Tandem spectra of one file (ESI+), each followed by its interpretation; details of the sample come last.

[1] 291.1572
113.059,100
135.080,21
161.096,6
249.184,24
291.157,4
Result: Best ion formula, uncertain: C17H23O4+. Possibly formed in the source. Estimated probability 0.80. Elutes at 5.2 min.
Fragment ions: 113.059: C6H9O2+ | 135.080: C9H11O+ | 161.096: C11H13O+ | 291.157: C17H23O4+ (precursor)

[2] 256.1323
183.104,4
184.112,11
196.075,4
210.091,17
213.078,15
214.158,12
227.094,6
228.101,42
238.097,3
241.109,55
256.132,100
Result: Tentatively ethyl 4-(N-methylanilino)benzoate, CCOC(=O)c1ccc(N(C)c2ccccc2)cc1 (C16H17NO2, [M+H]+). Estimated probability 0.60. Elutes at 5.3 min.
Fragment ions: 184.112: C13H14N+ | 196.075: C13H10NO+ | 210.091: C14H12NO+ | 213.078: C13H11NO2+• | 227.094: C14H13NO2+• | 228.101: C14H14NO2+ | 241.109: C15H15NO2+• | 256.132: C16H18NO2+ (precursor)
Candidates for C16H17NO2 [M+H]+, with the chance of each: ethyl 4-(N-methylanilino)benzoate, CCOC(=O)c1ccc(N(C)c2ccccc2)cc1: 60% | none of these: 40%

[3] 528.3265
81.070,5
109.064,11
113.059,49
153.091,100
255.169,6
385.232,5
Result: Formula candidates: C26H46N3O8+ (100% of fragment height). If right, neutral C26H45N3O8, [M+H]+. If C26H46N3O8+: peaks explained: 385.232 C19H33N2O6+, 255.169 C13H23N2O3+, 153.091 C9H13O2+, 113.059 C6H9O2+, 109.064 C7H9O+, 81.070 C6H9+. Elutes at 5.3 min.

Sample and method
Source: Homo sapiens
Instrument: Q Exactive
Study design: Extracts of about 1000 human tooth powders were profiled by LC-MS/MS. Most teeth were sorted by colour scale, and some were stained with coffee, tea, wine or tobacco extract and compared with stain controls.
Extract: methanol-water (1:1)
Material: tooth powder
Method: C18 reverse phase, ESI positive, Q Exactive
Clinical group: no disease reported
Project: phase2 1000 teeth
